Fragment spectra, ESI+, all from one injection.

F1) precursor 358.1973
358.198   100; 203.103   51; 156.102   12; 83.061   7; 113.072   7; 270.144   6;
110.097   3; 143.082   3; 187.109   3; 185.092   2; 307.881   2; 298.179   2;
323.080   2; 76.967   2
Formula candidates: C16H28N3O6+ (score 0.71, explains 73%). The first would be C16H27N3O6 as [M+H]+. If C16H28N3O6+: assigned ions: 203.103 C8H15N2O4+, 156.102 C8H14NO2+, 113.072 C5H9N2O+, 83.061 C4H7N2+. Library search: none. It comes off at 1.8 min.

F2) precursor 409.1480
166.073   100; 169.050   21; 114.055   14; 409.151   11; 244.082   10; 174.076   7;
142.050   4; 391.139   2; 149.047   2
Fragments with one fitting formula: 114.055 C5H8NO2+. No confident formula. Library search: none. It comes off at 1.3 min.

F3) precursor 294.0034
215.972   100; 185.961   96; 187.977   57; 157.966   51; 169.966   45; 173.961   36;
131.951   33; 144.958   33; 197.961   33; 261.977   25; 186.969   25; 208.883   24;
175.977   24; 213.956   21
Likely inorganic or metal-containing ion. It comes off at 0.6 min.

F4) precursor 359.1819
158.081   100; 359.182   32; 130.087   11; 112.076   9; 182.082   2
Fragments with one fitting formula: 112.076 C6H10NO+. Formula candidates: C16H27N2O7+ (score 0.72, explains 86%). The first would be C16H26N2O7 as [M+H]+. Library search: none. It comes off at 1.7 min.

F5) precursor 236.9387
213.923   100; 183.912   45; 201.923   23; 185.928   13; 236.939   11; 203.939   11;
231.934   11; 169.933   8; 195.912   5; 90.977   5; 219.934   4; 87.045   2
Likely inorganic or metal-containing ion. It comes off at 0.6 min.

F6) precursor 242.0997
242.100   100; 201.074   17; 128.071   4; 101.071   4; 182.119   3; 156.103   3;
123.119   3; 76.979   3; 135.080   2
Best ion formula, uncertain: C9H17NNaO5+. This scan alone may not settle the call. It comes off at 0.9 min.

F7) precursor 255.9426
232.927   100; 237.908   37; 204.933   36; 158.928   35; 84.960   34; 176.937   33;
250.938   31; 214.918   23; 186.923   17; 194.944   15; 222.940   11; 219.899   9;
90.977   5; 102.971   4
Likely inorganic or metal-containing ion. It comes off at 0.5 min.

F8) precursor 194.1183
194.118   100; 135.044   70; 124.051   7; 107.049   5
Neutral losses: C3H9N to 135.044. Peaks explained: 135.044 C8H7O2+, 107.049 C7H7O+. Best ion formula, uncertain: C11H16NO2+. It comes off at 2.1 min.

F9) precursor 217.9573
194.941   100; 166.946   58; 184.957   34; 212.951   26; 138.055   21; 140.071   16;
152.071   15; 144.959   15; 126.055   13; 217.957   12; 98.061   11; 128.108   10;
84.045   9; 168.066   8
Probably not a sample metabolite as such: iron adduct ion, FeC5H8NO3S+. It comes off at 0.9 min.

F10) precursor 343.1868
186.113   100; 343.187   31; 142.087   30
Best ion formula, uncertain: C16H27N2O6+. It comes off at 1.9 min.

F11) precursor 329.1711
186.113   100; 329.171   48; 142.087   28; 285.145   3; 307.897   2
Likely formula C15H24N2O6 ([M+H]+, ion C15H25N2O6+). Likely class: Carboxylic acids and derivatives. It comes off at 1.2 min.

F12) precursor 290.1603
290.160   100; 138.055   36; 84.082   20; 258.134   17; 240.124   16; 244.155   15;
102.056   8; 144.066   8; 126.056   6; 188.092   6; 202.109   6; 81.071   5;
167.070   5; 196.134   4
Neutral losses: CH4O to 258.134, CH2O2 to 244.155. Likely formula C13H23NO6 ([M+H]+, ion C13H24NO6+). It comes off at 2.4 min.

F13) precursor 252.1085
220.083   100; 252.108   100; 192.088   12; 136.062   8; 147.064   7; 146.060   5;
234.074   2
Neutral losses: CH4O to 220.083, C2H4O2 to 192.088. No confident formula. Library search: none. It comes off at 1.1 min.

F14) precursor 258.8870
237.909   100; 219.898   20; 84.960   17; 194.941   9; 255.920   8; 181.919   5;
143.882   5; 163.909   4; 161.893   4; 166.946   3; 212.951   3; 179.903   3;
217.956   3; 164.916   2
Likely inorganic or metal-containing ion. It comes off at 0.5 min.

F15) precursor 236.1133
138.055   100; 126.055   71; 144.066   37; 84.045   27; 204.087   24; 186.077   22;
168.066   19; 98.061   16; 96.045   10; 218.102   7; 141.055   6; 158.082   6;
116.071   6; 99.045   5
Neutral losses: CH4O to 204.087. Peaks explained: 138.055 C7H8NO2+, 126.055 C6H8NO2+. [M+H]+ of C9H17NO6; probably Methyl 2-acetamido-2-deoxy-glucopyranoside, COC1OC(CO)C(O)C(O)C1NC(C)=O or a near isomer. Likely class: Organooxygen compounds. It comes off at 0.8 min.

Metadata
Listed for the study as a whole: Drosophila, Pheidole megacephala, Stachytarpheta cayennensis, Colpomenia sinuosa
MS platform: Q Exactive
Preparation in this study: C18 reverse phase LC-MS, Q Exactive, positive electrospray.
Extract: methanol (100%)
Method: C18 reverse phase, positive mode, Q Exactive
Latitude and longitude as deposited: 21.63 N, 158.04 W
Material: seawater dissolved organic matter
Study: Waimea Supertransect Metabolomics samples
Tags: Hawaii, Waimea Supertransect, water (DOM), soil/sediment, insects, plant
